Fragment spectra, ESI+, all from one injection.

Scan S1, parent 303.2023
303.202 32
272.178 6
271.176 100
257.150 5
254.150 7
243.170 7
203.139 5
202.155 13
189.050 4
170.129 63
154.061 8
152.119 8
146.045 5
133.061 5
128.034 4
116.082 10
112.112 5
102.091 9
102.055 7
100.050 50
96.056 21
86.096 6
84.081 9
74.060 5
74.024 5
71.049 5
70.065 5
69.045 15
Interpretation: Ion C13H27N4O4+, likely [M+H]+ of C13H26N4O4; structure open. Retention 1.9 min.
Peak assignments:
69.045 C3H5N2+
70.065 C4H8N+
74.024 C2H4NO2+
74.060 C3H8NO+
84.081 C5H10N+
86.096 C5H12N+
96.056 C4H6N3+
100.050 C3H6N3O+
102.091 C5H12NO+
112.112 C7H14N+
116.082 C4H10N3O+
128.034 C5H6NO3+
133.061 C4H9N2O3+
146.045 C5H8NO4+
152.119 C8H14N3+
154.061 C6H8N3O2+
170.129 C8H16N3O+
202.155 C9H20N3O2+
203.139 C9H19N2O3+
243.170 C12H23N2O3+
254.150 C12H20N3O3+
257.150 C12H21N2O4+
271.176 C12H23N4O3+
303.202 C13H27N4O4+ precursor

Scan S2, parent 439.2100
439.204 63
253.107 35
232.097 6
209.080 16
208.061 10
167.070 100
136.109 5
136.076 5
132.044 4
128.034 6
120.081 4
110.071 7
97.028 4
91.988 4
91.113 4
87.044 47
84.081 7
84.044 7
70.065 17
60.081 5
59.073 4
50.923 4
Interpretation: Low-mass fragments fit 128.034 C5H6NO3+, 110.071 C5H8N3+, 87.044 C4H7O2+, 84.081 C5H10N+, 84.044 C4H6NO+, 70.065 C4H8N+. Often a marker: 70.065 (proline immonium); isomers are possible. Retention 1.9 min.

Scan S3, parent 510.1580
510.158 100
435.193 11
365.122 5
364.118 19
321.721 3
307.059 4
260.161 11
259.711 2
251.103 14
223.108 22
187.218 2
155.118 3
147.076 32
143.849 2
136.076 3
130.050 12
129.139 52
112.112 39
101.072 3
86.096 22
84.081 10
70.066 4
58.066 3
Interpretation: Low-mass fragments fit 155.118 C8H15N2O+, 147.076 C5H11N2O3+, 136.076 C8H10NO+, 130.050 C5H8NO3+, 129.139 C7H17N2+, 112.112 C7H14N+, 86.096 C5H12N+, 84.081 C5H10N+, 70.066 C4H8N+, 58.066 C3H8N+. Often a marker: 86.096 (leucine or isoleucine immonium), 84.081 (lysine or pipecolate immonium); isomers are possible. Retention 1.9 min.

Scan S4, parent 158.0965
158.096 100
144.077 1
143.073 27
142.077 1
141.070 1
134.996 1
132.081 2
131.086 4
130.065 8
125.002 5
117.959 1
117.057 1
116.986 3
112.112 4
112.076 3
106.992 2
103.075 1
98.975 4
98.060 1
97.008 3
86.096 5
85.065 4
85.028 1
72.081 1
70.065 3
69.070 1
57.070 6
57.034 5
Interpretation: Best ion formula, uncertain: C11H12N+. Possibly formed in the source. Retention 1.9 min.
Peak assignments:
69.070 C5H9+
70.065 C4H8N+
130.065 C9H8N+
131.086 C10H11+
132.081 C9H10N+
141.070 C11H9+
143.073 C10H9N+•
158.096 C11H12N+ precursor

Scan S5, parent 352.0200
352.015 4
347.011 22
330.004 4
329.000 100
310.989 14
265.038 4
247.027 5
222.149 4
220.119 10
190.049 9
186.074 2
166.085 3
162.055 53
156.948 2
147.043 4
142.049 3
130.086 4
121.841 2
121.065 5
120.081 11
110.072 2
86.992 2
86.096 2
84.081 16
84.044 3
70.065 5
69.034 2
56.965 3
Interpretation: Low-mass fragments fit 121.065 C8H9O+, 120.081 C8H10N+, 84.081 C5H10N+. Often a marker: 84.081 (lysine or pipecolate immonium); isomers are possible. Retention 1.9 min.

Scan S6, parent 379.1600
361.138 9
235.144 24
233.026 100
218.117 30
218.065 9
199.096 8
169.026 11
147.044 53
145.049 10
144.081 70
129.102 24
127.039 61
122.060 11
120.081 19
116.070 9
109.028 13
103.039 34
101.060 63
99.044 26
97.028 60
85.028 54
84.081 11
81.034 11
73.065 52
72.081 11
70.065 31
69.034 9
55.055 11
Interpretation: Precursor loses C12H20O10 to 55.055. Low-mass fragments fit 144.081 C10H10N+, 129.102 C6H13N2O+, 127.039 C6H7O3+, 122.060 C7H8NO+, 120.081 C8H10N+, 116.070 C5H10NO2+, 109.028 C6H5O2+, 103.039 C4H7O3+, 101.060 C5H9O2+, 99.044 C5H7O2+, 97.028 C5H5O2+, 85.028 C4H5O2+, 84.081 C5H10N+, 81.034 C5H5O+, 73.065 C4H9O+, 72.081 C4H10N+, 70.065 C4H8N+, 69.034 C4H5O+, 55.055 C4H7+. Often a marker: 120.081 (phenylalanine immonium), 70.065 (proline immonium); isomers are possible. Retention 1.9 min.

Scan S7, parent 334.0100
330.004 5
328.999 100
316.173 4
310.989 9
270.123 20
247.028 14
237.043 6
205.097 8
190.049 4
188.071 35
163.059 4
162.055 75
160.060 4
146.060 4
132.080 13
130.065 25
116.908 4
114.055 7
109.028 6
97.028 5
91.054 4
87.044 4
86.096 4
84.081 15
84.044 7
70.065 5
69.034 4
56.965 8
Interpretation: Low-mass fragments fit 132.080 C9H10N+, 130.065 C9H8N+, 114.055 C5H8NO2+, 109.028 C6H5O2+, 84.081 C5H10N+, 84.044 C4H6NO+. Often a marker: 130.065 (indole methylene), 84.081 (lysine or pipecolate immonium); isomers are possible. Retention 1.9 min.

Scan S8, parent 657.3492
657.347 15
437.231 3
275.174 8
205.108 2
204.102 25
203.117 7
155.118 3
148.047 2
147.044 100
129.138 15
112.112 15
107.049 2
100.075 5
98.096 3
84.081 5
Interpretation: Best ion formula, uncertain: C34H49N4O9+. Retention 1.9 min.
Peak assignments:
84.081 C5H10N+
100.075 C5H10NO+
112.112 C7H14N+
129.138 C7H17N2+
147.044 C9H7O2+
204.102 C12H14NO2+
657.347 C34H49N4O9+ precursor
Candidates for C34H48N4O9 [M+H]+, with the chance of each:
O=C1CC(c2ccc(O)cc2)NCCCNCCCCN(C(=O)C=Cc2ccc(OC3OC(CO)C(O)C(O)C3O)cc2)CCCN1 (in silico): 0.11
O=C1CC(c2ccc(OC3OC(CO)C(O)C(O)C3O)cc2)NCCCNCCCCN(C(=O)C=Cc2ccc(O)cc2)CCCN1 (in silico): 0.03
not listed: 0.86

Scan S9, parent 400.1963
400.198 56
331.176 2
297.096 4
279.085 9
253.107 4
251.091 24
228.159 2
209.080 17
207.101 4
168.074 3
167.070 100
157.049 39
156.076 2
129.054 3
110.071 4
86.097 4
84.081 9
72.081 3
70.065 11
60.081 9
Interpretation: Formula candidates: C19H30NO8+ (86% of fragment height). If C19H30NO8+: fragment formulas: 297.096 C14H17O7+, 251.091 C13H15O5+, 209.080 C11H13O4+, 207.101 C12H15O3+, 167.070 C9H11O3+, 157.049 C7H9O4+. Retention 1.9 min.

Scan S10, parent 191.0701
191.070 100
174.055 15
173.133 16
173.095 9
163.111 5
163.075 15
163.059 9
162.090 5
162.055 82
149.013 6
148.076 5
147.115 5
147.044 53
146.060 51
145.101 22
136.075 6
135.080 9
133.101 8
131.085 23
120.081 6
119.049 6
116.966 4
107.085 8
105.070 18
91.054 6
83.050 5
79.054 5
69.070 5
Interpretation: Best ion formula, uncertain: C11H11O3+. Retention 1.9 min.

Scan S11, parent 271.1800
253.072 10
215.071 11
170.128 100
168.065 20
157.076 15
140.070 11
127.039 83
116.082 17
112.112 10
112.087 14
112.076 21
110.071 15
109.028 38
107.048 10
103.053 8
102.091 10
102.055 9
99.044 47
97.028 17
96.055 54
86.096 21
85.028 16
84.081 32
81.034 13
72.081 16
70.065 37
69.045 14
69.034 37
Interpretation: Low-mass fragments fit 157.076 C10H9N2+, 112.112 C7H14N+, 112.076 C6H10NO+, 102.091 C5H12NO+, 86.096 C5H12N+, 84.081 C5H10N+, 81.034 C5H5O+, 72.081 C4H10N+, 70.065 C4H8N+, 69.045 C3H5N2+, 69.034 C4H5O+. Often a marker: 86.096 (leucine or isoleucine immonium), 84.081 (lysine or pipecolate immonium), 70.065 (proline immonium); isomers are possible. Retention 1.9 min.

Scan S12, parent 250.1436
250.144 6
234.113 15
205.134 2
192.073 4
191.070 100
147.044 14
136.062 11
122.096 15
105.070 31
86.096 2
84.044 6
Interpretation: [M]+ of C14H20NO3; best candidate, uncertain: 4-Coumaroylcholine, C[N+](C)(C)CCOC(=O)C=Cc1ccc(O)cc1. Likely class: Cinnamic acids and derivatives. Retention 2.0 min.
Peak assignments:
84.044 C4H6NO+
105.070 C8H9+
122.096 C8H12N+
147.044 C9H7O2+
191.070 C11H11O3+
234.113 C13H16NO3+
250.144 C14H20NO3+ precursor
Candidates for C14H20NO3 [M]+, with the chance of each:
4-Coumaroylcholine, C[N+](C)(C)CCOC(=O)C=Cc1ccc(O)cc1: 0.54
not listed: 0.46

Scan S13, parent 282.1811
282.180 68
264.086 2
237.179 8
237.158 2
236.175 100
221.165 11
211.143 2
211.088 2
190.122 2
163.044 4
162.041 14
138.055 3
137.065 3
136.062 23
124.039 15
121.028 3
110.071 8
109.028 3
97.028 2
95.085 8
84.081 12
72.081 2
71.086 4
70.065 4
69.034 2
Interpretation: The ion is C14H24N3O3+. A better scan would help confirm this. Retention 2.0 min.
Peak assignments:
84.081 C5H10N+
95.085 C7H11+
110.071 C5H8N3+
124.039 C6H6NO2+
221.165 C13H21N2O+
236.175 C13H22N3O+
282.180 C14H24N3O3+ precursor

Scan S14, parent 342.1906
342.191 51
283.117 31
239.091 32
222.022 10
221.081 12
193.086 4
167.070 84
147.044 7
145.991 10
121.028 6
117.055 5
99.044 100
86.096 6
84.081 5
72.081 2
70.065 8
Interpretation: Best ion formula, uncertain: C17H28NO6+. This spectrum alone may not be enough to confirm it. Retention 2.0 min.
Peak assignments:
99.044 C5H7O2+
117.055 C5H9O3+
121.028 C7H5O2+
147.044 C9H7O2+
167.070 C9H11O3+
239.091 C12H15O5+
283.117 C14H19O6+
342.191 C17H28NO6+ precursor

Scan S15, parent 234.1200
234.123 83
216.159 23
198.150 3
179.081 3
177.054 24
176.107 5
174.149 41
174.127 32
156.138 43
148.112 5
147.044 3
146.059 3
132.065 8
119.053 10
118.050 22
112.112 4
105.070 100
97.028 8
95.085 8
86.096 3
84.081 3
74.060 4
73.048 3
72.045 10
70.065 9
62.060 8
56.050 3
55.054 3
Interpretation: Low-mass fragments fit 174.127 C12H16N+, 105.070 C8H9+, 97.028 C5H5O2+, 95.085 C7H11+, 72.045 C3H6NO+, 70.065 C4H8N+, 62.060 C2H8NO+. Retention 2.0 min.

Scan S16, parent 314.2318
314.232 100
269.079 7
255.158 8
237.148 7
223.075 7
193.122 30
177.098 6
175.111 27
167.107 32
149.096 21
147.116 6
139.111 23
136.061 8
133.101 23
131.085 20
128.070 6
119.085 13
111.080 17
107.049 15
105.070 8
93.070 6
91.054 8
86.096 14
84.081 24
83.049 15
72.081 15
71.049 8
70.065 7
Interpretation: Best ion formula, uncertain: C17H32NO4+. This spectrum alone may not be enough to confirm it. Retention 2.0 min.
Peak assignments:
70.065 C4H8N+
71.049 C4H7O+
72.081 C4H10N+
83.049 C5H7O+
84.081 C5H10N+
86.096 C5H12N+
91.054 C7H7+
93.070 C7H9+
105.070 C8H9+
107.049 C7H7O+
111.080 C7H11O+
119.085 C9H11+
128.070 C6H10NO2+
131.085 C10H11+
133.101 C10H13+
136.061 C4H10NO4+
139.111 C9H15O+
147.116 C11H15+
149.096 C10H13O+
167.107 C10H15O2+
237.148 C14H21O3+
255.158 C14H23O4+
314.232 C17H32NO4+ precursor

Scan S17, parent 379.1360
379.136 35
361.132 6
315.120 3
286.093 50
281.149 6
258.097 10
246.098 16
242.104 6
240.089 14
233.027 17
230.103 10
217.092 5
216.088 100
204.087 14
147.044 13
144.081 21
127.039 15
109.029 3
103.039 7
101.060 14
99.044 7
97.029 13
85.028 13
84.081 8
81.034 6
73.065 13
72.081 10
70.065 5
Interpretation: Ion C15H19N6O6+, likely [M+H]+ of C15H18N6O6; structure open. A better scan would help confirm this. Retention 2.0 min.
Peak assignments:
70.065 C4H8N+
72.081 C4H10N+
73.065 C4H9O+
81.034 C5H5O+
84.081 C5H10N+
85.028 C4H5O2+
97.029 C5H5O2+
99.044 C5H7O2+
101.060 C5H9O2+
103.039 C4H7O3+
127.039 C6H7O3+
144.081 C10H10N+
147.044 C9H7O2+
216.088 C10H10N5O+
240.089 C12H10N5O+
242.104 C12H12N5O+
258.097 C11H16NO6+
286.093 C13H12N5O3+
379.136 C15H19N6O6+ precursor
Candidates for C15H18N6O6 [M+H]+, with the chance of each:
COC(=O)NC(C(=O)O)C(O)Cc1c(C)nc2n(C)c3nc[nH]c3c(=O)n12 (in silico): 0.18
not listed: 0.82

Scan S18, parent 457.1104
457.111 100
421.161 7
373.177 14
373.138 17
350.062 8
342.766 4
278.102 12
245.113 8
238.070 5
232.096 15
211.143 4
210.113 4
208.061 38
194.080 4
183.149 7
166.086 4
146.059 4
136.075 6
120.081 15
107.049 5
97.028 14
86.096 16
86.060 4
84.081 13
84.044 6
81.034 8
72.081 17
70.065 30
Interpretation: Low-mass fragments fit 120.081 C8H10N+, 107.049 C7H7O+, 97.028 C5H5O2+, 86.096 C5H12N+, 86.060 C4H8NO+, 84.081 C5H10N+, 84.044 C4H6NO+, 81.034 C5H5O+, 72.081 C4H10N+, 70.065 C4H8N+. Often a marker: 120.081 (phenylalanine immonium), 86.096 (leucine or isoleucine immonium), 84.081 (lysine or pipecolate immonium); isomers are possible. Retention 2.0 min.

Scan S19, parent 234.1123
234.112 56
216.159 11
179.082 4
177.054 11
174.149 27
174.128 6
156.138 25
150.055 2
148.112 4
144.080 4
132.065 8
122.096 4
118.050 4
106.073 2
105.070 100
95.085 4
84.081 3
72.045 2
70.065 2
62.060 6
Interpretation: Best ion formula, uncertain: C13H16NO3+. Retention 2.0 min.
Peak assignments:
62.060 C2H8NO+
105.070 C8H9+
118.050 C4H8NO3+
132.065 C5H10NO3+
177.054 C10H9O3+
234.112 C13H16NO3+ precursor

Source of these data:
Source given for the study: C57BL/6N
Mass spectrometer: Q Exactive
Study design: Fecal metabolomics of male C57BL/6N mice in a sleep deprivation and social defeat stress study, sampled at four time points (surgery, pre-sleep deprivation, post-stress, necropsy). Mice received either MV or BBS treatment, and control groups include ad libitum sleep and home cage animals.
Sample metadata: extract: methanol-water (1:1); method: C18 reverse phase, positive mode, Q Exactive; material: control food; time: surgery; latitude and longitude as deposited: 42.06 N, 87.67 W
Title: ONR Primary - Stool
